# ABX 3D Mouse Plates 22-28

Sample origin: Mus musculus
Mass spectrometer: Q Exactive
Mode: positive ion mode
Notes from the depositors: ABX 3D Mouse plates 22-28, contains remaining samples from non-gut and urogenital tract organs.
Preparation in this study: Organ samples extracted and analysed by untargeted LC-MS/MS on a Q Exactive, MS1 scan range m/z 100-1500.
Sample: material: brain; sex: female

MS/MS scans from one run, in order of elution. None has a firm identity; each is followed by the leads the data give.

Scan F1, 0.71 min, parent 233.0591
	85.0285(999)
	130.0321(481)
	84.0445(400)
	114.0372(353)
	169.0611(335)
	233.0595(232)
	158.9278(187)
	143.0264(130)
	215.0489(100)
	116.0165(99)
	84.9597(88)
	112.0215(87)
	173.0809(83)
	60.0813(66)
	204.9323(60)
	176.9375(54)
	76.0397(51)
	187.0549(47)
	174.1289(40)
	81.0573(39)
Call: Ion formula probably C8H13N2O4S+. A better scan would help confirm this. (p = 0.76).
Annotated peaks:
m/z 60.0813 C3H10N+
m/z 76.0397 C2H6NO2+
m/z 84.0445 C4H6NO+
m/z 85.0285 C4H5O2+
m/z 112.0215 C5H6NS+
m/z 114.0372 C5H8NS+
m/z 116.0165 C4H6NOS+
m/z 130.0321 C5H8NOS+
m/z 169.0611 C7H9N2O3+ (loss of CH4OS)
m/z 173.0809 C8H13O4+ (loss of N2S)
m/z 215.0489 C8H11N2O3S+ (loss of H2O)
m/z 233.0595 C8H13N2O4S+ (precursor)

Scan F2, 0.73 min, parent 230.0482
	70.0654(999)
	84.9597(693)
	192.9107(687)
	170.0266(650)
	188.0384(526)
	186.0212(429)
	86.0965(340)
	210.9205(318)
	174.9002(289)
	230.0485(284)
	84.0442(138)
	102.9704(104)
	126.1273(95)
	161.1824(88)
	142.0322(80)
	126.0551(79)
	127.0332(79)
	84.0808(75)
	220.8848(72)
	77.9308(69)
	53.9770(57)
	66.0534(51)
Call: Losses from the precursor: C2H2O to 188.0384, C2H4O2 to 170.0266. Small ions: 126.0551 C6H8NO2+, 84.0808 C5H10N+, 84.0442 C4H6NO+, 70.0654 C4H8N+. Commonly read as 70.0654 (proline immonium), though other structures fit.

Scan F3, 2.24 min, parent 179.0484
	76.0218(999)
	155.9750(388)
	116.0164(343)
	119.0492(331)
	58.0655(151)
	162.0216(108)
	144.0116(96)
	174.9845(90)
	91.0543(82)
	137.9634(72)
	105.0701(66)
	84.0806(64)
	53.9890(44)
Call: [M+H]+ of C5H10N2O3S; a weak lead is Cys-gly, NC(CS)C(=O)NCC(=O)O or something close to it. (p = 0.52).
Candidates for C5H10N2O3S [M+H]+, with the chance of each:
Cys-gly, NC(CS)C(=O)NCC(=O)O: 0.52
none of these: 0.48
Annotated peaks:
m/z 58.0655 C3H8N+
m/z 76.0218 C2H6NS+
m/z 84.0806 C5H10N+ (loss of HNO3S)
m/z 116.0164 C4H6NOS+ (loss of CH5NO2)
m/z 144.0116 C5H6NO2S+ (loss of H2O + NH3)
m/z 162.0216 C5H8NO3S+ (loss of NH3)

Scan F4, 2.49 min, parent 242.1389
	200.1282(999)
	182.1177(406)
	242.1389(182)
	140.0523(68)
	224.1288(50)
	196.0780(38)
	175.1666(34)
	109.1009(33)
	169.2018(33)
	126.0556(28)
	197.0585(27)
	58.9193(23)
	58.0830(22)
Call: Likely formula C12H19NO4 ([M+H]+, ion C12H20NO4+). (p = 0.90).
Candidates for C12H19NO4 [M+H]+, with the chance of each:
CC(=O)OCC1OC2OC(C)=NC2C(C)C1C: 0.05
CC(=O)N1CCCC2CCC(C(=O)O)C(O)C21: 0.04
2-(1-acetylpiperidin-4-yl)oxolane-3-carboxylic acid, CC(=O)N1CCC(C2OCCC2C(=O)O)CC1: 0.03
none of these: 0.88
Annotated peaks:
m/z 182.1177 C10H16NO2+ (loss of C2H4O2)
m/z 200.1282 C10H18NO3+ (loss of C2H2O)
m/z 224.1288 C12H18NO3+ (loss of H2O)
m/z 242.1389 C12H20NO4+ (precursor)

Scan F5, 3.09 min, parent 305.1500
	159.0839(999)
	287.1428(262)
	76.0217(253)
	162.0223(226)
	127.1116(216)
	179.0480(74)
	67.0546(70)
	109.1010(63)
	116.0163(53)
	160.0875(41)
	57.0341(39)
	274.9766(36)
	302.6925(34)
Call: Small ions: 127.1116 C8H15O+, 109.1010 C8H13+, 67.0546 C5H7+.

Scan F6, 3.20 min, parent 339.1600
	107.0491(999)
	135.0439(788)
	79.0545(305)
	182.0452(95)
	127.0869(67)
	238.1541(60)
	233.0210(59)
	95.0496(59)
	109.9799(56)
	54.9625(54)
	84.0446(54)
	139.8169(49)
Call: Small ions: 127.0869 C6H11N2O+, 107.0491 C7H7O+, 95.0496 C6H7O+, 84.0446 C4H6NO+, 79.0545 C6H7+.

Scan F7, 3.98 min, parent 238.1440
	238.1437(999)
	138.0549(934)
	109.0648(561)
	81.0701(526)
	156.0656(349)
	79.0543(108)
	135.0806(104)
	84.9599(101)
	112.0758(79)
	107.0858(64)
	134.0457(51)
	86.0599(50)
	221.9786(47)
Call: Ion formula probably C13H20NO3+. (p = 0.80).
Annotated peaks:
m/z 79.0543 C6H7+
m/z 81.0701 C6H9+
m/z 86.0599 C4H8NO+
m/z 107.0858 C8H11+
m/z 109.0648 C7H9O+
m/z 112.0758 C6H10NO+
m/z 135.0806 C9H11O+
m/z 138.0549 C7H8NO2+
m/z 156.0656 C7H10NO3+ (loss of C6H10)
m/z 238.1437 C13H20NO3+ (precursor)

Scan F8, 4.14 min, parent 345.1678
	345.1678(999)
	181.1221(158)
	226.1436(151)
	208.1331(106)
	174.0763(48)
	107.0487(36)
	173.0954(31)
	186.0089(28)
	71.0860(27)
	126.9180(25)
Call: Small ions: 71.0860 C5H11+.

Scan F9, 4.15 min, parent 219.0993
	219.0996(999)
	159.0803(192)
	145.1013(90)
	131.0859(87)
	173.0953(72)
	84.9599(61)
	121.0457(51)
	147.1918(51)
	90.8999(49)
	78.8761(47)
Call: Not annotated.

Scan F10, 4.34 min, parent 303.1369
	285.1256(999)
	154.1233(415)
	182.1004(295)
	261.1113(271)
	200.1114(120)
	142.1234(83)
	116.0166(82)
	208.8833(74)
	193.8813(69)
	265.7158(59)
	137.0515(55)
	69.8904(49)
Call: Losses from the precursor: H2O to 285.1256. Ranked ion formulas (unconfirmed): C13H23N2O4S+ (score 0.80, explains 51%). If right, neutral C13H22N2O4S, [M+H]+. Assuming C13H23N2O4S+: assigned ions: 285.1256 C13H21N2O3S+, 182.1004 C10H16NS+, 154.1233 C9H16NO+, 142.1234 C8H16NO+, 116.0166 C4H6NOS+.

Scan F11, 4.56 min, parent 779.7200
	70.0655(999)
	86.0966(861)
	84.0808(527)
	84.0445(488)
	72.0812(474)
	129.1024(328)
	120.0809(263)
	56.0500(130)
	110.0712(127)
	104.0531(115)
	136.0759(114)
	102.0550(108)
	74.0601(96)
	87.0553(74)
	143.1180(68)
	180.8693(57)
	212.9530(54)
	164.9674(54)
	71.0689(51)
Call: Small ions: 143.1180 C7H15N2O+, 136.0759 C8H10NO+, 129.1024 C6H13N2O+, 120.0809 C8H10N+, 110.0712 C5H8N3+, 102.0550 C4H8NO2+, 87.0553 C3H7N2O+, 86.0966 C5H12N+, 84.0808 C5H10N+, 84.0445 C4H6NO+, 74.0601 C3H8NO+, 72.0812 C4H10N+, 70.0655 C4H8N+, 56.0500 C3H6N+. Commonly read as 120.0809 (phenylalanine immonium), 86.0966 (leucine or isoleucine immonium), 84.0808 (lysine or pipecolate immonium), though other structures fit.

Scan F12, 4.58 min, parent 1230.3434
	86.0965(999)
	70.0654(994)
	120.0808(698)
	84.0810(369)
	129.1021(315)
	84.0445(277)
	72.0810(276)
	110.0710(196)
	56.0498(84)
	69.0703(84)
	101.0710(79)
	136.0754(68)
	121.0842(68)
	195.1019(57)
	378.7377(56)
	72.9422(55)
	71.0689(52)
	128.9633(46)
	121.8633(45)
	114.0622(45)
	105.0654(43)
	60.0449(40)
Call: Small ions: 136.0754 C8H10NO+, 129.1021 C6H13N2O+, 120.0808 C8H10N+, 110.0710 C5H8N3+, 101.0710 C4H9N2O+, 86.0965 C5H12N+, 84.0810 C5H10N+, 84.0445 C4H6NO+, 72.0810 C4H10N+, 70.0654 C4H8N+, 69.0703 C5H9+, 56.0498 C3H6N+. Commonly read as 120.0808 (phenylalanine immonium), 110.0710 (histidine immonium), 86.0965 (leucine or isoleucine immonium), though other structures fit.

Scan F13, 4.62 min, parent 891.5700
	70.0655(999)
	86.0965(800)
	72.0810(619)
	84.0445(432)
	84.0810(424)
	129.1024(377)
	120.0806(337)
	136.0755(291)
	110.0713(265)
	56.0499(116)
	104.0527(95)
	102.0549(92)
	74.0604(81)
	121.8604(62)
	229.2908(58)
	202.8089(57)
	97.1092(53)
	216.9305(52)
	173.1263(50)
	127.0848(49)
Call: Small ions: 136.0755 C8H10NO+, 129.1024 C6H13N2O+, 120.0806 C8H10N+, 110.0713 C5H8N3+, 102.0549 C4H8NO2+, 86.0965 C5H12N+, 84.0810 C5H10N+, 84.0445 C4H6NO+, 74.0604 C3H8NO+, 72.0810 C4H10N+, 70.0655 C4H8N+, 56.0499 C3H6N+. Commonly read as 136.0755 (tyrosine immonium), 120.0806 (phenylalanine immonium), 110.0713 (histidine immonium), though other structures fit.

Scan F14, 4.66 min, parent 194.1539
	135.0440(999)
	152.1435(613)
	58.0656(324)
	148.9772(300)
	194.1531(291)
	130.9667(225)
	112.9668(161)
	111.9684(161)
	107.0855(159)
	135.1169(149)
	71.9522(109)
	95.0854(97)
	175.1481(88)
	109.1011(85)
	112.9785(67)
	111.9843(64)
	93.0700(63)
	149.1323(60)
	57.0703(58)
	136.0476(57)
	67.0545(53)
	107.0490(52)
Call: Likely formula C12H19NO ([M+H]+, ion C12H20NO+).

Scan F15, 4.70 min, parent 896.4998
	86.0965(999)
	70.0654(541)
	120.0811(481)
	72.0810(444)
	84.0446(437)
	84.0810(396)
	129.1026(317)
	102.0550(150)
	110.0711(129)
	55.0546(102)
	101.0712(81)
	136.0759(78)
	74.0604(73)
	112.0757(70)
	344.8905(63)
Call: Small ions: 136.0759 C8H10NO+, 129.1026 C6H13N2O+, 120.0811 C8H10N+, 112.0757 C6H10NO+, 110.0711 C5H8N3+, 102.0550 C4H8NO2+, 101.0712 C4H9N2O+, 86.0965 C5H12N+, 84.0810 C5H10N+, 84.0446 C4H6NO+, 74.0604 C3H8NO+, 72.0810 C4H10N+, 70.0654 C4H8N+, 55.0546 C4H7+. Commonly read as 120.0811 (phenylalanine immonium), 86.0965 (leucine or isoleucine immonium), 84.0810 (lysine or pipecolate immonium), though other structures fit.

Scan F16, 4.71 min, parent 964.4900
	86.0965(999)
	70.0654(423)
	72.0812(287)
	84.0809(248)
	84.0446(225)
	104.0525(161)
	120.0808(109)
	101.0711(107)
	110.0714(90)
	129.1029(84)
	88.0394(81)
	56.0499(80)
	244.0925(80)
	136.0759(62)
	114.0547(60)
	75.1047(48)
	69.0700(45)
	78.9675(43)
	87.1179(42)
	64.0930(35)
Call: Small ions: 136.0759 C8H10NO+, 129.1029 C6H13N2O+, 120.0808 C8H10N+, 114.0547 C5H8NO2+, 110.0714 C5H8N3+, 101.0711 C4H9N2O+, 88.0394 C3H6NO2+, 86.0965 C5H12N+, 84.0809 C5H10N+, 84.0446 C4H6NO+, 72.0812 C4H10N+, 70.0654 C4H8N+, 56.0499 C3H6N+. Commonly read as 86.0965 (leucine or isoleucine immonium), 84.0809 (lysine or pipecolate immonium), 84.0446 (glutamate or glutamine fragment), though other structures fit.

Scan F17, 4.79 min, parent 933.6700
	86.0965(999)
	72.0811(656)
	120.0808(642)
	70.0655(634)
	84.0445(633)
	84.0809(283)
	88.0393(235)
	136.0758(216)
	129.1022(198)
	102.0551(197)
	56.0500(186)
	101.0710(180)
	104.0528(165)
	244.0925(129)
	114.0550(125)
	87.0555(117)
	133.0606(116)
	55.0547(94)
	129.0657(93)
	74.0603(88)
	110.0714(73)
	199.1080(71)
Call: Small ions: 136.0758 C8H10NO+, 129.1022 C6H13N2O+, 129.0657 C5H9N2O2+, 120.0808 C8H10N+, 114.0550 C5H8NO2+, 110.0714 C5H8N3+, 102.0551 C4H8NO2+, 101.0710 C4H9N2O+, 88.0393 C3H6NO2+, 87.0555 C3H7N2O+, 86.0965 C5H12N+, 84.0809 C5H10N+, 84.0445 C4H6NO+, 74.0603 C3H8NO+, 72.0811 C4H10N+, 70.0655 C4H8N+, 56.0500 C3H6N+, 55.0547 C4H7+. Commonly read as 136.0758 (tyrosine immonium), 120.0808 (phenylalanine immonium), 86.0965 (leucine or isoleucine immonium), though other structures fit.

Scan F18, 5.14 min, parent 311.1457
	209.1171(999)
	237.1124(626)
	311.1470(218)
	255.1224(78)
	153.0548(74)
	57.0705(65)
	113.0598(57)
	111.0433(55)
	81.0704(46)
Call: Small ions: 113.0598 C6H9O2+. Ranked ion formulas (unconfirmed): C14H24NaO6+ (score 0.10, explains 85%).

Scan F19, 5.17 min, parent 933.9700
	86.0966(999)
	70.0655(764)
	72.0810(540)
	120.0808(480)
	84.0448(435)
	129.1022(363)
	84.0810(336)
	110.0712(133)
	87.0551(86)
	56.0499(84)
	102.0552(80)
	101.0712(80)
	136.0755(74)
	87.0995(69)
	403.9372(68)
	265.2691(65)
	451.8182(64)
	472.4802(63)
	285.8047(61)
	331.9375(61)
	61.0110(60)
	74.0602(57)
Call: Small ions: 136.0755 C8H10NO+, 129.1022 C6H13N2O+, 120.0808 C8H10N+, 110.0712 C5H8N3+, 102.0552 C4H8NO2+, 101.0712 C4H9N2O+, 87.0551 C3H7N2O+, 86.0966 C5H12N+, 84.0810 C5H10N+, 84.0448 C4H6NO+, 74.0602 C3H8NO+, 72.0810 C4H10N+, 70.0655 C4H8N+, 56.0499 C3H6N+. Commonly read as 120.0808 (phenylalanine immonium), 86.0966 (leucine or isoleucine immonium), 84.0810 (lysine or pipecolate immonium), though other structures fit.

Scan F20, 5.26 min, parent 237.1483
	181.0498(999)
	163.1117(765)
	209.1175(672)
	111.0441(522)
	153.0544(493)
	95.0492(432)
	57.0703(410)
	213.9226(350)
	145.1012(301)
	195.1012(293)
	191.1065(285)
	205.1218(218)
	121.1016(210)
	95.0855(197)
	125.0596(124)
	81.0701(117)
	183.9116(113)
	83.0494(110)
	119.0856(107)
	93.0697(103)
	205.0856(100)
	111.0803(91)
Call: Ion formula probably C14H21O3+. (p = 0.86).
Candidates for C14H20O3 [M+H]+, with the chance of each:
CCOC(=O)C1OC12CC1CC2C2CCCC12: 0.07
4-(Heptyloxy)benzoic acid, CCCCCCCOc1ccc(C(=O)O)cc1: 0.05
none of these: 0.88
Annotated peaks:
m/z 57.0703 C4H9+
m/z 81.0701 C6H9+
m/z 83.0494 C5H7O+
m/z 93.0697 C7H9+
m/z 95.0492 C6H7O+
m/z 95.0855 C7H11+
m/z 111.0441 C6H7O2+
m/z 111.0803 C7H11O+
m/z 119.0856 C9H11+
m/z 121.1016 C9H13+
m/z 125.0596 C7H9O2+
m/z 145.1012 C11H13+ (loss of C3H8O3)
m/z 153.0544 C8H9O3+ (loss of C6H12)
m/z 163.1117 C11H15O+ (loss of C3H6O2)
m/z 191.1065 C12H15O2+ (loss of C2H6O)
m/z 195.1012 C11H15O3+ (loss of C3H6)
m/z 205.1218 C13H17O2+ (loss of CH4O)
m/z 209.1175 C12H17O3+ (loss of C2H4)

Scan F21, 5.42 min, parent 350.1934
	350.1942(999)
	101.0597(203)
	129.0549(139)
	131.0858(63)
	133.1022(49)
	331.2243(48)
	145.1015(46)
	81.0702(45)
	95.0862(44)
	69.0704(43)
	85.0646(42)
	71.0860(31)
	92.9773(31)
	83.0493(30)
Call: Small ions: 145.1015 C11H13+, 131.0858 C10H11+, 129.0549 C6H9O3+, 101.0597 C5H9O2+, 95.0862 C7H11+, 85.0646 C5H9O+, 83.0493 C5H7O+, 81.0702 C6H9+, 71.0860 C5H11+, 69.0704 C5H9+. Ranked ion formulas (unconfirmed): C17H29NNaO5+ (score 0.12, explains 80%).

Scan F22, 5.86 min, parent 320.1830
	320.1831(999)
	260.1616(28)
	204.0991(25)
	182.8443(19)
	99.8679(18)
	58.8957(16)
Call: The ion is C16H27NNaO4+.
